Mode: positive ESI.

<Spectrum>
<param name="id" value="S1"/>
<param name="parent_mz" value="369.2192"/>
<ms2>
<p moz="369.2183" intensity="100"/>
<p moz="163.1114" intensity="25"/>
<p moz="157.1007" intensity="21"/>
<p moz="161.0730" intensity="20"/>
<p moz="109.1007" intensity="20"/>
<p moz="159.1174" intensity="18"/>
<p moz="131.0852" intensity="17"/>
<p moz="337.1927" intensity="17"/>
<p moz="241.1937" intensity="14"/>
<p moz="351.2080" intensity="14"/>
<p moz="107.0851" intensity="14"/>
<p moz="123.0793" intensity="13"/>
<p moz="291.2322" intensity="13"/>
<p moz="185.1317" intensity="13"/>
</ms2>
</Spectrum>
Mass differences fit H2O to 351.2080, CH4O to 337.1927. Small ions: 163.1114 C11H15O+, 109.1007 C8H13+, 107.0851 C8H11+. No formula scored well. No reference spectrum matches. Elutes at 10.7 min.

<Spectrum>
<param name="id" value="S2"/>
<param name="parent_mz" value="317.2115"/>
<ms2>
<p moz="301.2168" intensity="100"/>
<p moz="317.2118" intensity="40" assignment="C20H29O3+ precursor"/>
<p moz="283.2061" intensity="32"/>
<p moz="127.1118" intensity="27"/>
<p moz="109.1013" intensity="26" assignment="C8H13+"/>
<p moz="133.1012" intensity="22"/>
<p moz="145.1016" intensity="20"/>
<p moz="157.1013" intensity="19"/>
<p moz="105.0701" intensity="17" assignment="C8H9+"/>
<p moz="315.2328" intensity="17"/>
<p moz="161.0963" intensity="17" assignment="C11H13O+"/>
<p moz="107.0856" intensity="16" assignment="C8H11+"/>
<p moz="175.1121" intensity="15" assignment="C12H15O+"/>
<p moz="299.2014" intensity="15"/>
</ms2>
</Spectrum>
Composition C20H29O3+; not identified further. Elutes at 9.0 min.

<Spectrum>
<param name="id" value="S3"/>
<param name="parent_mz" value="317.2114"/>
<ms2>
<p moz="301.2165" intensity="100"/>
<p moz="317.2116" intensity="47" assignment="C20H29O3+ precursor"/>
<p moz="283.2059" intensity="35"/>
<p moz="127.1120" intensity="32"/>
<p moz="109.1012" intensity="29" assignment="C8H13+"/>
<p moz="145.1012" intensity="23"/>
<p moz="133.1013" intensity="22"/>
<p moz="157.1015" intensity="20"/>
<p moz="161.0962" intensity="19" assignment="C11H13O+"/>
<p moz="299.2015" intensity="18"/>
<p moz="105.0699" intensity="17" assignment="C8H9+"/>
<p moz="119.0858" intensity="17" assignment="C9H11+"/>
<p moz="143.0858" intensity="15"/>
<p moz="107.0855" intensity="15" assignment="C8H11+"/>
</ms2>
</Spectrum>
Composition C20H29O3+; not identified further. Elutes at 9.3 min.

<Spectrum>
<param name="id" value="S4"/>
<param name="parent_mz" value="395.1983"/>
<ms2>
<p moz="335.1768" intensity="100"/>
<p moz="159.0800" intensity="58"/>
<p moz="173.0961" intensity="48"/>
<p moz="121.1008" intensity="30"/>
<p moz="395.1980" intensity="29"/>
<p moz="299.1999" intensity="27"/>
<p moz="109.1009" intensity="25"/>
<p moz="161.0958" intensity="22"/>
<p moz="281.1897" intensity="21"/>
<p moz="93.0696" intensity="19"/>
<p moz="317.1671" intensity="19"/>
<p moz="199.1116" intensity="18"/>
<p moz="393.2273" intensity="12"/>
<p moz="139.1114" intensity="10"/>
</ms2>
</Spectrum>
Mass differences fit C2H4O2 to 335.1768. Small ions: 139.1114 C9H15O+, 109.1009 C8H13+, 93.0696 C7H9+. No formula scored well. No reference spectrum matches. Elutes at 10.5 min.

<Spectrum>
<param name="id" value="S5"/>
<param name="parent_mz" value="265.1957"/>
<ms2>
<p moz="265.1953" intensity="100" assignment="C20H25+ precursor"/>
<p moz="209.1323" intensity="36" assignment="C16H17+ (C4H8 lost)"/>
<p moz="183.1167" intensity="28"/>
<p moz="207.1170" intensity="27" assignment="C16H15+ (C4H10 lost)"/>
<p moz="169.1012" intensity="26"/>
<p moz="195.1164" intensity="21" assignment="C15H15+ (C5H10 lost)"/>
<p moz="222.1410" intensity="17"/>
<p moz="179.0860" intensity="15" assignment="C14H11+ (C6H14 lost)"/>
<p moz="157.1013" intensity="13"/>
<p moz="181.1022" intensity="12"/>
<p moz="143.0851" intensity="10"/>
<p moz="167.0861" intensity="8" assignment="C13H11+ (C7H14 lost)"/>
<p moz="211.1473" intensity="8"/>
<p moz="105.0696" intensity="6" assignment="C8H9+"/>
</ms2>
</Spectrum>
Best ion formula, uncertain: C20H25+. Elutes at 9.7 min.

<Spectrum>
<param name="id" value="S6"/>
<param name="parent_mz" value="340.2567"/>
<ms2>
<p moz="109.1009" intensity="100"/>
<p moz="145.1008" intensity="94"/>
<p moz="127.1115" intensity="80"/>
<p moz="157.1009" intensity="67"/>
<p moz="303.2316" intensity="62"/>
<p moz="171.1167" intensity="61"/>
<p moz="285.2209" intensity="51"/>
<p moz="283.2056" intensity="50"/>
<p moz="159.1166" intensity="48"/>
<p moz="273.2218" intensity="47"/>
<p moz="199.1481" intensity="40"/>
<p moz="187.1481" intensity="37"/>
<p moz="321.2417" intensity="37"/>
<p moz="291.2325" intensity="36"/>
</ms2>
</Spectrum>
Small ions: 109.1009 C8H13+. No formula scored well. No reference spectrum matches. Elutes at 8.7 min.

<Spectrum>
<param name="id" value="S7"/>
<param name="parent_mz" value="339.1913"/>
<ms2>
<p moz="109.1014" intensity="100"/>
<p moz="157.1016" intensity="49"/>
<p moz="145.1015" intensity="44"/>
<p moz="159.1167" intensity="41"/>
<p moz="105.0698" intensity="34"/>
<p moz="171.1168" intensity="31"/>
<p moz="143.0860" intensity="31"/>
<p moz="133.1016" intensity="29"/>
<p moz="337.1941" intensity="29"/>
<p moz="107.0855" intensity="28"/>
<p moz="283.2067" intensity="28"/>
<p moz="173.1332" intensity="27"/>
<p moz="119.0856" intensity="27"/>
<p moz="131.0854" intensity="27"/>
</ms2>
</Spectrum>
Small ions: 119.0856 C9H11+, 109.1014 C8H13+, 107.0855 C8H11+, 105.0698 C8H9+. No formula scored well. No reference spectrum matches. Elutes at 9.8 min.

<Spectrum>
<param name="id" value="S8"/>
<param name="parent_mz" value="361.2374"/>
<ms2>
<p moz="299.2020" intensity="100"/>
<p moz="109.1014" intensity="96" assignment="C8H13+"/>
<p moz="283.2066" intensity="63"/>
<p moz="301.2170" intensity="56"/>
<p moz="161.0962" intensity="50" assignment="C11H13O+"/>
<p moz="157.1015" intensity="49"/>
<p moz="127.1120" intensity="49"/>
<p moz="173.0963" intensity="44" assignment="C12H13O+"/>
<p moz="121.1013" intensity="43"/>
<p moz="145.1014" intensity="39"/>
<p moz="159.0807" intensity="38" assignment="C11H11O+"/>
<p moz="105.0702" intensity="34" assignment="C8H9+"/>
<p moz="359.2202" intensity="33"/>
<p moz="93.0697" intensity="33" assignment="C7H9+"/>
</ms2>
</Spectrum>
Composition C22H33O4+; not identified further. Elutes at 9.4 min.

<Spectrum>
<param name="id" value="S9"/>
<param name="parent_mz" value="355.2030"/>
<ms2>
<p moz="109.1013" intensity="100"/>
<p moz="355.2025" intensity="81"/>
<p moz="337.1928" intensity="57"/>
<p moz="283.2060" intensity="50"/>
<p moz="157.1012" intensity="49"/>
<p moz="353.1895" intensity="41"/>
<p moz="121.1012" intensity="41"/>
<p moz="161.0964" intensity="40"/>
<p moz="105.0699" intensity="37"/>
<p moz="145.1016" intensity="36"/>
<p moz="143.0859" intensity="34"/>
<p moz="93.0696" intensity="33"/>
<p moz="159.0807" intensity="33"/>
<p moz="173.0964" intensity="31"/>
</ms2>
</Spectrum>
Mass differences fit H2O to 337.1928. Small ions: 109.1013 C8H13+, 105.0699 C8H9+, 93.0696 C7H9+. No formula scored well. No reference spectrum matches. Elutes at 10.1 min.

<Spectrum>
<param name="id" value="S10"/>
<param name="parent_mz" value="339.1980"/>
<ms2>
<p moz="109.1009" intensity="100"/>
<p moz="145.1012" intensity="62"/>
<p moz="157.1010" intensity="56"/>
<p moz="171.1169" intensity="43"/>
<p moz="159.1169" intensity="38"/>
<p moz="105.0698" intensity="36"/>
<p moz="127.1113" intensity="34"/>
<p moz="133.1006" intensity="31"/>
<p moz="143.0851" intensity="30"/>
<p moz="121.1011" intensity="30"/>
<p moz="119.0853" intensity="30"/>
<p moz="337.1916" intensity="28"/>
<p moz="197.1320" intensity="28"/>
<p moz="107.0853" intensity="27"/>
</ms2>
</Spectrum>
Small ions: 119.0853 C9H11+, 109.1009 C8H13+, 107.0853 C8H11+, 105.0698 C8H9+. Formula candidates: C19H31O3S+ (83% of fragment height). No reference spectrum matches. Elutes at 10.4 min.

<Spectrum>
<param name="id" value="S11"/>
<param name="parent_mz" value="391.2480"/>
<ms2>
<p moz="299.2006" intensity="100" assignment="C20H27O2+ (C3H8O3 lost)"/>
<p moz="159.0803" intensity="23" assignment="C11H11O+"/>
<p moz="173.0958" intensity="19" assignment="C12H13O+"/>
<p moz="359.2217" intensity="16" assignment="C22H31O4+ (CH4O lost)"/>
<p moz="161.0960" intensity="16" assignment="C11H13O+"/>
<p moz="121.1010" intensity="15"/>
<p moz="139.1116" intensity="13" assignment="C9H15O+"/>
<p moz="127.1111" intensity="12"/>
<p moz="109.1010" intensity="10" assignment="C8H13+"/>
<p moz="389.3247" intensity="10"/>
<p moz="213.1269" intensity="9" assignment="C15H17O+"/>
<p moz="227.1429" intensity="9" assignment="C16H19O+"/>
<p moz="145.1013" intensity="8"/>
<p moz="281.1918" intensity="8"/>
</ms2>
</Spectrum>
Best ion formula, uncertain: C23H35O5+. Elutes at 10.5 min.

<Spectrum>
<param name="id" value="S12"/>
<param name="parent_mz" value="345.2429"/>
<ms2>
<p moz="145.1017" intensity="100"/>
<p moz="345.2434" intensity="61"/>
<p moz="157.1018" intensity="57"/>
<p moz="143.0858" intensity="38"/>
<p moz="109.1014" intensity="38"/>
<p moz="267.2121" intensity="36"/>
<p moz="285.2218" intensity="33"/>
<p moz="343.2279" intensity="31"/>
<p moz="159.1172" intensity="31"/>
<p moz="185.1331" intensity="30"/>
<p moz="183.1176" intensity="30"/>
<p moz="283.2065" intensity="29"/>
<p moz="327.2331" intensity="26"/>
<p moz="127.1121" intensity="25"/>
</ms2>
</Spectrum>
Mass differences fit H2O to 327.2331, C2H4O2 to 285.2218. Small ions: 109.1014 C8H13+. Formula candidates: C19H34FO4+ (100% of fragment height). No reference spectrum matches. Elutes at 9.4 min.

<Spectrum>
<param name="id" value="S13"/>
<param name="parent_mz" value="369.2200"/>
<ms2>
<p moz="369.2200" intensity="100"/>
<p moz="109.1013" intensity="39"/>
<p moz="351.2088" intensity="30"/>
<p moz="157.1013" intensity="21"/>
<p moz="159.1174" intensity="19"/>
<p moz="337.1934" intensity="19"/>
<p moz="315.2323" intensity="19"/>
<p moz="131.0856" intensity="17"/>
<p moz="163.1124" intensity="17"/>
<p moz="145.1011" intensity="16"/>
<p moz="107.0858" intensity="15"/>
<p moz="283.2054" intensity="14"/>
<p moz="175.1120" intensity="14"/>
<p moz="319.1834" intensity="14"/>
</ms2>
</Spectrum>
Mass differences fit H2O to 351.2088, CH4O to 337.1934. Small ions: 109.1013 C8H13+, 107.0858 C8H11+. No formula scored well. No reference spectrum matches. Elutes at 9.3 min.

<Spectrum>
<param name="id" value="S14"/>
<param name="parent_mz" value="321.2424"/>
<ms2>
<p moz="301.2166" intensity="100"/>
<p moz="145.1013" intensity="82"/>
<p moz="127.1117" intensity="80"/>
<p moz="157.1013" intensity="61"/>
<p moz="171.1171" intensity="58"/>
<p moz="273.2215" intensity="55" assignment="C19H29O+ (CH4O2 lost)"/>
<p moz="291.2325" intensity="54" assignment="C19H31O2+ (CH2O lost)"/>
<p moz="303.2319" intensity="49" assignment="C20H31O2+ (H2O lost)"/>
<p moz="321.2427" intensity="46" assignment="C20H33O3+ precursor"/>
<p moz="285.2217" intensity="45" assignment="C20H29O+ (2 H2O lost)"/>
<p moz="319.2273" intensity="43"/>
<p moz="187.1485" intensity="41"/>
<p moz="159.1171" intensity="39"/>
<p moz="105.0698" intensity="39" assignment="C8H9+"/>
</ms2>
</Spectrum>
Composition C20H33O3+; not identified further. Elutes at 9.0 min.

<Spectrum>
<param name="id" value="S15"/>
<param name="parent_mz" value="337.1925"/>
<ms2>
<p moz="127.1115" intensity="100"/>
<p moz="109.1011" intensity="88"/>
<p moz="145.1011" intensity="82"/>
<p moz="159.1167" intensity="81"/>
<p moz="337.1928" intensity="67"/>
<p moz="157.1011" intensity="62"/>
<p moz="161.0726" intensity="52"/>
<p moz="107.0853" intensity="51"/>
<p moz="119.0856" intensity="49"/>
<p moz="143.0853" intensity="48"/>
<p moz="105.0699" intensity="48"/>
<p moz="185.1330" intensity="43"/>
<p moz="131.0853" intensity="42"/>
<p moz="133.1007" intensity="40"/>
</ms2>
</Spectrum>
Small ions: 119.0856 C9H11+, 109.1011 C8H13+, 107.0853 C8H11+, 105.0699 C8H9+. Formula candidates: C19H30O3P+ (86% of fragment height). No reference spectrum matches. Elutes at 10.7 min.

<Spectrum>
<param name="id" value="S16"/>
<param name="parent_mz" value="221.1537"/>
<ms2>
<p moz="221.1538" intensity="100" assignment="C14H21O2+ precursor"/>
<p moz="121.0652" intensity="34" assignment="C8H9O+"/>
<p moz="135.0810" intensity="14" assignment="C9H11O+ (C5H10O lost)"/>
<p moz="107.0490" intensity="5" assignment="C7H7O+"/>
<p moz="81.0697" intensity="4" assignment="C6H9+"/>
<p moz="193.1017" intensity="4"/>
<p moz="149.0973" intensity="3"/>
</ms2>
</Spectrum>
Best ion formula, uncertain: C14H21O2+. Elutes at 9.7 min.

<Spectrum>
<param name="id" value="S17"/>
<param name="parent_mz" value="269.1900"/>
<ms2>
<p moz="269.1897" intensity="100" assignment="C19H25O+ precursor"/>
<p moz="267.2110" intensity="54"/>
<p moz="169.1008" intensity="50"/>
<p moz="183.1167" intensity="50"/>
<p moz="157.1004" intensity="36"/>
<p moz="211.1480" intensity="26"/>
<p moz="123.1165" intensity="26" assignment="C9H15+"/>
<p moz="171.1166" intensity="25"/>
<p moz="159.0802" intensity="24" assignment="C11H11O+"/>
<p moz="213.1266" intensity="22" assignment="C15H17O+ (C4H8 lost)"/>
<p moz="145.1007" intensity="20"/>
<p moz="173.0961" intensity="20" assignment="C12H13O+ (C7H12 lost)"/>
<p moz="143.0854" intensity="19"/>
<p moz="197.1323" intensity="19"/>
</ms2>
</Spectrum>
Best ion formula, uncertain: C19H25O+. Elutes at 10.6 min.

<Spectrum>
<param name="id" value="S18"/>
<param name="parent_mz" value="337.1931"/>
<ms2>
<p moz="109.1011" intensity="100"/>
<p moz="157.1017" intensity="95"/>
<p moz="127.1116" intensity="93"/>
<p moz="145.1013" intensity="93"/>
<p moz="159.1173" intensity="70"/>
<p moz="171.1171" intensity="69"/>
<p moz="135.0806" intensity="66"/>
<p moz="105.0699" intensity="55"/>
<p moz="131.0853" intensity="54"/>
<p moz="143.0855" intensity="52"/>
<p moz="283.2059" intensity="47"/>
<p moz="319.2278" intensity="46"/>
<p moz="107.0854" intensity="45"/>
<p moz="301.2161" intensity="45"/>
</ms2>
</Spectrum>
Mass differences fit HCl to 301.2161. Small ions: 135.0806 C9H11O+, 109.1011 C8H13+, 107.0854 C8H11+, 105.0699 C8H9+. No formula scored well. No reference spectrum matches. Elutes at 9.3 min.

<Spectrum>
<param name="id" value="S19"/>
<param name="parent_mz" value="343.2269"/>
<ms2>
<p moz="187.1487" intensity="100"/>
<p moz="145.1014" intensity="79"/>
<p moz="109.1012" intensity="71" assignment="C8H13+"/>
<p moz="159.1172" intensity="70"/>
<p moz="157.1015" intensity="62"/>
<p moz="119.0857" intensity="37" assignment="C9H11+"/>
<p moz="269.2271" intensity="34"/>
<p moz="105.0699" intensity="30" assignment="C8H9+"/>
<p moz="171.1172" intensity="27"/>
<p moz="185.1326" intensity="27"/>
<p moz="213.1641" intensity="27" assignment="C16H21+"/>
<p moz="143.0859" intensity="26"/>
<p moz="81.0698" intensity="24" assignment="C6H9+"/>
<p moz="131.0857" intensity="20"/>
</ms2>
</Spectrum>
Composition C22H31O3+; not identified further. Elutes at 9.9 min.

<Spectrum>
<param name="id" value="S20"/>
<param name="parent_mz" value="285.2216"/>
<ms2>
<p moz="283.2059" intensity="100"/>
<p moz="145.1014" intensity="95"/>
<p moz="285.2214" intensity="85" assignment="C20H29O+ precursor"/>
<p moz="157.1012" intensity="60"/>
<p moz="127.1118" intensity="52"/>
<p moz="159.1171" intensity="42"/>
<p moz="199.1485" intensity="34"/>
<p moz="169.1014" intensity="33"/>
<p moz="143.0853" intensity="33"/>
<p moz="183.1169" intensity="33"/>
<p moz="197.1326" intensity="26"/>
<p moz="105.0701" intensity="21" assignment="C8H9+"/>
<p moz="267.2117" intensity="21"/>
<p moz="211.1488" intensity="18"/>
</ms2>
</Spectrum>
Composition C20H29O+; not identified further. Elutes at 9.4 min.

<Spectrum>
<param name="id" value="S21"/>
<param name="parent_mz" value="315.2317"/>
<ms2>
<p moz="315.2321" intensity="100" assignment="C21H31O2+ precursor"/>
<p moz="175.1123" intensity="18"/>
<p moz="143.0853" intensity="17"/>
<p moz="145.1016" intensity="16"/>
<p moz="299.2004" intensity="16" assignment="C20H27O2+ (CH4 lost)"/>
<p moz="173.0960" intensity="15" assignment="C12H13O+"/>
<p moz="229.1589" intensity="15" assignment="C16H21O+ (C5H10O lost)"/>
<p moz="159.0806" intensity="13" assignment="C11H11O+"/>
<p moz="157.1013" intensity="12"/>
<p moz="187.1117" intensity="10" assignment="C13H15O+"/>
<p moz="105.0698" intensity="9" assignment="C8H9+"/>
<p moz="201.1280" intensity="8"/>
<p moz="127.1119" intensity="8"/>
<p moz="283.2057" intensity="7" assignment="C20H27O+ (CH4O lost)"/>
</ms2>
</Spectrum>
Composition C21H31O2+; not identified further. Elutes at 10.5 min.

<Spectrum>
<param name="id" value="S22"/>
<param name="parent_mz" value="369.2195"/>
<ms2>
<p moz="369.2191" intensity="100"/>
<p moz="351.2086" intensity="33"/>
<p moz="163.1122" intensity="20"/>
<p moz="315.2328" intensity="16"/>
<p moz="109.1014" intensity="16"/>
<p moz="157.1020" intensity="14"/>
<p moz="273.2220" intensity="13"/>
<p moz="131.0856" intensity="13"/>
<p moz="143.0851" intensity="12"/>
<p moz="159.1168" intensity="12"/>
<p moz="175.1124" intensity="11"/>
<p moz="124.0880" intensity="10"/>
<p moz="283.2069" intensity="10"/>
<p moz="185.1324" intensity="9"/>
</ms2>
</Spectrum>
Mass differences fit H2O to 351.2086. Small ions: 109.1014 C8H13+. No formula scored well. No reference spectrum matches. Elutes at 10.2 min.

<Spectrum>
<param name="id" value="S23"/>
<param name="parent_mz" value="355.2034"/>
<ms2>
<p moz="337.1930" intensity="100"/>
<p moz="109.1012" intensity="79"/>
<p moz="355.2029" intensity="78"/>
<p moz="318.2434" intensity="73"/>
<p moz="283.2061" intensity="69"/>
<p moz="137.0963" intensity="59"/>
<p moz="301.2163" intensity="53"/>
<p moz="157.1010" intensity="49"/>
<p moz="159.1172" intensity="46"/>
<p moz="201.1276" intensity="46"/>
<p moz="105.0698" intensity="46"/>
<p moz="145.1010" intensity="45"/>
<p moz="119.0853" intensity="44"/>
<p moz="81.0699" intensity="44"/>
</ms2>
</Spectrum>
Mass differences fit H2O to 337.1930. Small ions: 137.0963 C9H13O+, 119.0853 C9H11+, 109.1012 C8H13+, 105.0698 C8H9+, 81.0699 C6H9+. No formula scored well. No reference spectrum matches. Elutes at 8.7 min.

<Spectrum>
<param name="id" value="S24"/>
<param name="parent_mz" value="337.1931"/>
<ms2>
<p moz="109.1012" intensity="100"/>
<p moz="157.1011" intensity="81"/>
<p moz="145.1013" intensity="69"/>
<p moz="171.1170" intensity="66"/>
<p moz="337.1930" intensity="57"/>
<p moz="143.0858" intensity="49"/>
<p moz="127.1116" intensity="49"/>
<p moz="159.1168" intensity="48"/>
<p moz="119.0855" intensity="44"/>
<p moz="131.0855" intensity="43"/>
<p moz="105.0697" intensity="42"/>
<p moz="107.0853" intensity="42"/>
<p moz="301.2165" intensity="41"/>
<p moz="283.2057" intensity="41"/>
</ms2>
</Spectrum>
Mass differences fit HCl to 301.2165. Small ions: 119.0855 C9H11+, 109.1012 C8H13+, 107.0853 C8H11+, 105.0697 C8H9+. Formula candidates: C20H30ClO2+ (95% of fragment height). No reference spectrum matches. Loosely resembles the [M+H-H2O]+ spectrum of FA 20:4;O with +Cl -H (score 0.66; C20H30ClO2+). Elutes at 9.8 min.

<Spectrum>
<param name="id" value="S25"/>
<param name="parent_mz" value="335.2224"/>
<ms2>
<p moz="333.2430" intensity="100"/>
<p moz="127.1119" intensity="52"/>
<p moz="109.1012" intensity="43" assignment="C8H13+"/>
<p moz="315.2326" intensity="41"/>
<p moz="157.1013" intensity="41"/>
<p moz="145.1015" intensity="39"/>
<p moz="335.2228" intensity="38" assignment="C20H31O4+ precursor"/>
<p moz="171.1171" intensity="37"/>
<p moz="301.2171" intensity="35"/>
<p moz="283.2061" intensity="32"/>
<p moz="107.0859" intensity="31" assignment="C8H11+"/>
<p moz="131.0858" intensity="31"/>
<p moz="124.0883" intensity="31"/>
<p moz="105.0699" intensity="30" assignment="C8H9+"/>
</ms2>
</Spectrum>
Composition C20H31O4+; not identified further. Elutes at 10.0 min.

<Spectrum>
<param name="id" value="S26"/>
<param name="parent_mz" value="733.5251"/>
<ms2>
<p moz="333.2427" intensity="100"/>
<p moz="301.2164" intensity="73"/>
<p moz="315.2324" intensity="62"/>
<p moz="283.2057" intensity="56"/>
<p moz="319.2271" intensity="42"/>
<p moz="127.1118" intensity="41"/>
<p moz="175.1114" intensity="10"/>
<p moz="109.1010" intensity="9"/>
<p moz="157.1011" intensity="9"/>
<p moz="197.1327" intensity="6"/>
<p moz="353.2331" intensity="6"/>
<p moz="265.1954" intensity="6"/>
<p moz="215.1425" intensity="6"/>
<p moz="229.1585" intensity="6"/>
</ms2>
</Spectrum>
Formula candidates: C43H73O9+ (97% of fragment height); C42H74N2O6P+ (100% of fragment height). The first would be C43H72O9 as [M+H]+. Under C43H73O9+: main product ions: 353.2331 C20H33O5+, 333.2427 C21H33O3+, 319.2271 C20H31O3+, 315.2324 C21H31O2+, 301.2164 C20H29O2+, 283.2057 C20H27O+, 265.1954 C20H25+, 229.1585 C16H21O+, 215.1425 C15H19O+, 175.1114 C12H15O+, 109.1010 C8H13+. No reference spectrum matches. Elutes at 9.6 min.

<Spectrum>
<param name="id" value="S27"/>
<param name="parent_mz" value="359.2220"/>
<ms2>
<p moz="299.2017" intensity="100"/>
<p moz="159.0808" intensity="31" assignment="C11H11O+"/>
<p moz="173.0965" intensity="26" assignment="C12H13O+"/>
<p moz="161.0964" intensity="23" assignment="C11H13O+"/>
<p moz="109.1014" intensity="22" assignment="C8H13+"/>
<p moz="281.1909" intensity="21"/>
<p moz="127.1120" intensity="21"/>
<p moz="121.1012" intensity="20"/>
<p moz="359.2225" intensity="19" assignment="C22H31O4+ precursor"/>
<p moz="283.2067" intensity="15"/>
<p moz="139.1120" intensity="14" assignment="C9H15O+"/>
<p moz="93.0699" intensity="12" assignment="C7H9+"/>
<p moz="157.1015" intensity="10"/>
<p moz="213.1277" intensity="9" assignment="C15H17O+"/>
</ms2>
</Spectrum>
Composition C22H31O4+; not identified further. Elutes at 9.7 min.

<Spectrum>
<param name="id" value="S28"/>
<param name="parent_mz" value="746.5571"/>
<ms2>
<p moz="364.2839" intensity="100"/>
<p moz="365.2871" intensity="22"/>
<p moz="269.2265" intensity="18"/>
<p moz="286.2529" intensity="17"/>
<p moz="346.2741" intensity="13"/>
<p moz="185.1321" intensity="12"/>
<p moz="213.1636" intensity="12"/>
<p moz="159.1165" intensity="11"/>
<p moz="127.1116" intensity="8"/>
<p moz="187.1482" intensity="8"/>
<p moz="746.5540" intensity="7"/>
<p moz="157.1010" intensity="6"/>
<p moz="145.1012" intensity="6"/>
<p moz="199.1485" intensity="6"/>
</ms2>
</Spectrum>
Formula candidates: C44H76NO8+ (100% of fragment height). The first would be C44H75NO8 as [M+H]+. Under C44H76NO8+: fragments: 364.2839 C22H38NO3+, 346.2741 C22H36NO2+, 286.2529 C20H32N+, 269.2265 C20H29+, 213.1636 C16H21+. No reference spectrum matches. Elutes at 9.7 min.

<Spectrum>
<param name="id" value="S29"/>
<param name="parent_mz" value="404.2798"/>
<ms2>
<p moz="404.2790" intensity="100" assignment="C24H38NO4+ precursor"/>
<p moz="109.1010" intensity="34" assignment="C8H13+"/>
<p moz="185.1322" intensity="30"/>
<p moz="157.1011" intensity="26"/>
<p moz="105.0695" intensity="24" assignment="C8H9+"/>
<p moz="133.1010" intensity="19"/>
<p moz="344.2596" intensity="13"/>
<p moz="267.2108" intensity="12" assignment="C20H27+"/>
<p moz="145.1013" intensity="12"/>
<p moz="183.1170" intensity="12"/>
<p moz="169.1008" intensity="11"/>
<p moz="211.1481" intensity="11"/>
<p moz="285.2207" intensity="11" assignment="C20H29O+"/>
<p moz="326.2477" intensity="10" assignment="C22H32NO+ (C2H6O3 lost)"/>
</ms2>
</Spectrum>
C24H38NO4+; most likely C24H37NO4 as [M+H]+. No structure assigned. Elutes at 10.6 min.

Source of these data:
Sample origin: Dictyota pinnatifida
Mass spectrometer: impact II
Preparation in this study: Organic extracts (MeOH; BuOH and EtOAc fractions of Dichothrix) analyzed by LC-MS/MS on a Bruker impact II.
Project: Sea Urchin Feeding studies
Keywords: cyanobacteria, algae, sea urchin, molassamide, dictyol B
